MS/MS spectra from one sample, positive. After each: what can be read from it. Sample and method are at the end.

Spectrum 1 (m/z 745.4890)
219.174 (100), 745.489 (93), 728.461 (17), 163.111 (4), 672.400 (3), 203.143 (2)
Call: [M+NH4]+ of C44H61N3O6; best candidate, uncertain: CC(C)(C)c1cc(Cn2c(=O)n(Cc3cc(C(C)(C)C)c(O)c(C(C)(C)C)c3)c(=O)n(Cc3cc(C(C)(C)C)c(O)c(C(C)(C)C)c3)c2=O)ccc1O. Likely class: Benzene and substituted derivatives. Confidence 0.67. It comes off at 4.3 min.
Candidates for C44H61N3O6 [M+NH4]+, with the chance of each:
- 67% CC(C)(C)c1cc(Cn2c(=O)n(Cc3cc(C(C)(C)C)c(O)c(C(C)(C)C)c3)c(=O)n(Cc3cc(C(C)(C)C)c(O)c(C(C)(C)C)c3)c2=O)ccc1O
- 33% other
Peak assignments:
- 163.111 C11H15O+
- 219.174 C15H23O+
- 728.461 C44H62N3O6+ (NH3 lost)
- 745.489 precursor

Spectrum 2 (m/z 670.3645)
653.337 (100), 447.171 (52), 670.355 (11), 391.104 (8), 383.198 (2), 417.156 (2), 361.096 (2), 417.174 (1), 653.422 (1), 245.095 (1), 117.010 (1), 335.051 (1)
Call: Formula candidates: C41H47F3N3O2+ (score 0.10, explains 96%). It comes off at 4.3 min.

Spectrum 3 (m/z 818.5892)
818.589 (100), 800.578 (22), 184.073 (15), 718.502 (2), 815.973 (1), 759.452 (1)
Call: Likely formula C44H84NO10P ([M+H]+, ion C44H85NO10P+). Likely class: Glycerophospholipids. Confidence 0.80. It comes off at 4.3 min.
Peak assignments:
- 184.073 C5H15NO4P+
- 718.502 C38H73NO9P+
- 800.578 C44H83NO9P+ (H2O lost)
- 818.589 precursor

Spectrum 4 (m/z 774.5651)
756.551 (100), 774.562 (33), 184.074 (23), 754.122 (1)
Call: Probably PC 34:2;O, C42H80NO9P, as [M+H]+. Confidence 0.75. It comes off at 4.4 min.
Peak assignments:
- 184.074 C5H15NO4P+
- 756.551 C42H79NO8P+ (H2O lost)
- 774.562 precursor

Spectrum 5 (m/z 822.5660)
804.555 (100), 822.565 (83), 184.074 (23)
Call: Probably PC 38:6;O, C46H80NO9P, as [M+H]+. Confidence 0.82. It comes off at 4.4 min.
Peak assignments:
- 184.074 C5H15NO4P+
- 804.555 C46H79NO8P+ (H2O lost)
- 822.565 precursor

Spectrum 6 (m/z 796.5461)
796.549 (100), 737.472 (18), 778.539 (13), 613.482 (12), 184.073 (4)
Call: A weak lead: PC 34:2;O, C42H80NO9P, [M+Na]+. This ion alone may not settle the call. Confidence 0.70. It comes off at 4.4 min.
Peak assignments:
- 737.472 C39H71NaO9P+ (C3H9N lost)
- 778.539 C42H78NNaO8P+ (H2O lost)
- 796.549 precursor

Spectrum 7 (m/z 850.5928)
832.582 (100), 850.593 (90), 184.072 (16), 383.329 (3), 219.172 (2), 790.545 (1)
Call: Ion formula probably C48H85NO9P+. This scan alone may not settle the call. It comes off at 4.5 min.

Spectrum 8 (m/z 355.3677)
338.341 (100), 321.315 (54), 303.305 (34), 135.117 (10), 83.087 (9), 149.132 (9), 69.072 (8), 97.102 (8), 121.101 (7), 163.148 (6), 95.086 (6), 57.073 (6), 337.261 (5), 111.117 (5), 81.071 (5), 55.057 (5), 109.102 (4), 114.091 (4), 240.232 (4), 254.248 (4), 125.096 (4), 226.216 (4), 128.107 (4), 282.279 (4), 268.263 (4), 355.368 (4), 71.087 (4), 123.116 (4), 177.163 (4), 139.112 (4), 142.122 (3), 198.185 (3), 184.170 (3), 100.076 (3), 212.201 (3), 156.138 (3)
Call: Ion formula probably C22H47N2O+. Confidence 0.81. It comes off at 4.5 min.
Peak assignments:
- 95.086 C7H11+
- 97.102 C7H13+
- 109.102 C8H13+
- 111.117 C8H15+
- 114.091 C6H12NO+
- 121.101 C9H13+
- 135.117 C10H15+
- 149.132 C11H17+
- 163.148 C12H19+
- 240.232 C15H30NO+
- 254.248 C16H32NO+
- 338.341 C22H44NO+ (NH3 lost)
- 355.368 precursor

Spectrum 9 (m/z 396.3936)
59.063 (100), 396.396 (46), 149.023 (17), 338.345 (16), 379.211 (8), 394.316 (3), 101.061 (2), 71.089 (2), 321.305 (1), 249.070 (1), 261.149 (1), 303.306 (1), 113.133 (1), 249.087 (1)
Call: Ion formula probably C24H50N3O+. This ion alone may not settle the call. Some main peaks are unassigned, so the spectrum may be mixed. It comes off at 4.5 min.

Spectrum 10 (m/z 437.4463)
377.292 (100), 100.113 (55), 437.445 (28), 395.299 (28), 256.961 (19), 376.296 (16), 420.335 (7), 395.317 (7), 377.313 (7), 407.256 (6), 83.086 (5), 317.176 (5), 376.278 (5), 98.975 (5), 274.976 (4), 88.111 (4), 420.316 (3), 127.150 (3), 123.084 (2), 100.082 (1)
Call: Likely formula C28H56N2O ([M+H]+, ion C28H57N2O+). It comes off at 4.6 min.

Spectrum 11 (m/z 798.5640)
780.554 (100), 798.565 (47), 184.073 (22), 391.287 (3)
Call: Likely formula C44H80NO9P ([M+H]+, ion C44H81NO9P+). Likely class: Glycerophospholipids. Confidence 0.83. It comes off at 4.6 min.
Peak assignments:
- 184.073 C5H15NO4P+
- 780.554 C44H79NO8P+ (H2O lost)
- 798.565 precursor

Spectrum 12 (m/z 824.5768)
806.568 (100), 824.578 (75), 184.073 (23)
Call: Ion formula probably C46H83NO9P+. This ion alone may not settle the call. Confidence 0.59. It comes off at 4.6 min.
Peak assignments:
- 184.073 C5H15NO4P+
- 806.568 C46H81NO8P+ (H2O lost)
- 824.578 precursor

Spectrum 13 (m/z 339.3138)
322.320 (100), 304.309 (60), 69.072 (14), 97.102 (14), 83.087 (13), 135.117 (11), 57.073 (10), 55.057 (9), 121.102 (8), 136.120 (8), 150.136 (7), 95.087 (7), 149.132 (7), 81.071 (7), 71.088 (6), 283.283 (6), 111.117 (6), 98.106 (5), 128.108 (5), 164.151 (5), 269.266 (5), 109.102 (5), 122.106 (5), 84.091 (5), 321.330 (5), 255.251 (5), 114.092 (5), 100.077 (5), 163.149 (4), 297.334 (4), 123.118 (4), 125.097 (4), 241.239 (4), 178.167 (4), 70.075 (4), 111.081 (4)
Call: Small ions: 135.117 C10H15+, 128.108 C7H14NO+, 121.102 C9H13+, 111.117 C8H15+, 97.102 C7H13+. It comes off at 4.6 min.

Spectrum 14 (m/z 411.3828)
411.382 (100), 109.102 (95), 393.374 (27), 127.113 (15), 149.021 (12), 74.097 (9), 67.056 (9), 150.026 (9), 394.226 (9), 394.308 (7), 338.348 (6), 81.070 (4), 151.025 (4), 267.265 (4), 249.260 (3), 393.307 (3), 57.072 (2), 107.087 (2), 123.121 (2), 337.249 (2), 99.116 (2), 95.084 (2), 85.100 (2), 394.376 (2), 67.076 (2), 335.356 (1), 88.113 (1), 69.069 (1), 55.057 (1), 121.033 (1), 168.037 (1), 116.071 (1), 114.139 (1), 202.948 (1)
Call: Ion formula probably C26H51O3+. This scan alone may not settle the call. Confidence 0.74. It comes off at 4.6 min.
Candidates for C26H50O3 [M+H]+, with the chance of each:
- 7% 6-(oxiran-2-yl)hexyl octadecanoate, CCCCCCCCCCCCCCCCCC(=O)OCCCCCCC1CO1
- 3% 5-(6-oxotridecan-5-yloxy)tridecan-6-one, CCCCCCCC(=O)C(CCCC)OC(CCCC)C(=O)CCCCCCC
- 90% other
Peak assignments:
- 81.070 C6H9+
- 109.102 C8H13+
- 127.113 C8H15O+
- 393.374 C26H49O2+ (H2O lost)
- 411.382 precursor

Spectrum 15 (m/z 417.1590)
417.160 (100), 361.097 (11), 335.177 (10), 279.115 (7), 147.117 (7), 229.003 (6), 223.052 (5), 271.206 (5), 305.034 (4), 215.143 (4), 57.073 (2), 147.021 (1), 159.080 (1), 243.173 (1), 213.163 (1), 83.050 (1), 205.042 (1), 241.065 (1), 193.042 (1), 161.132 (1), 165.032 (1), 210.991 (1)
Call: Likely CC(C)(C)c1ccc(OP2OCC3(COP(O)OC3)CO2)c(C(C)(C)C)c1 (C19H30O6P2, [M+H]+). Likely class: Benzene and substituted derivatives. Confidence 0.79. It comes off at 4.7 min.
Candidates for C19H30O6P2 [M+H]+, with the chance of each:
- 79% CC(C)(C)c1ccc(OP2OCC3(COP(O)OC3)CO2)c(C(C)(C)C)c1
- 21% other
Peak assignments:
- 83.050 C5H7O+
- 147.021 C5H8O3P+
- 147.117 C11H15+
- 159.080 C11H11O+
- 161.132 C12H17+
- 213.163 C16H21+
- 215.143 C15H19O+
- 223.052 C11H12O3P+
- 229.003 C5H11O6P2+
- 243.173 C17H23O+
- 279.115 C15H20O3P+
- 305.034 C11H15O6P2+
- 335.177 C19H28O3P+ (H3O3P lost)
- 361.097 C15H23O6P2+ (C4H8 lost)
- 417.160 precursor

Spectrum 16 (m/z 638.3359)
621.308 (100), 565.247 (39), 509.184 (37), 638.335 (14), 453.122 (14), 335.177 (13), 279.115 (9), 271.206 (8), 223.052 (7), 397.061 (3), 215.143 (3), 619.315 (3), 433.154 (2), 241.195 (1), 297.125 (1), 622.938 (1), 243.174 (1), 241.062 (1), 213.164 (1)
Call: Ion formula probably C33H54NO7P2+. Confidence 0.59. It comes off at 4.7 min.
Candidates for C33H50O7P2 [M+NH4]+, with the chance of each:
- 39% CC(C)(C)c1ccc(OP2OCC3(CO2)COP(=O)(Oc2ccc(C(C)(C)C)cc2C(C)(C)C)OC3)c(C(C)(C)C)c1
- 61% other
Peak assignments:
- 223.052 C11H12O3P+
- 271.206 C19H27O+
- 279.115 C15H20O3P+
- 335.177 C19H28O3P+
- 453.122 C21H27O7P2+
- 509.184 C25H35O7P2+
- 565.247 C29H43O7P2+ (C4H11N lost)
- 638.335 precursor

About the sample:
Sample origin: Rattus norvegicus
Feeding state: Fast
Material: plasma
Method: reversed phase LC-QTOF
Treatment: ad libitum feeding
Time: 52 weeks of diet
Genotype: high capacity runner
Study: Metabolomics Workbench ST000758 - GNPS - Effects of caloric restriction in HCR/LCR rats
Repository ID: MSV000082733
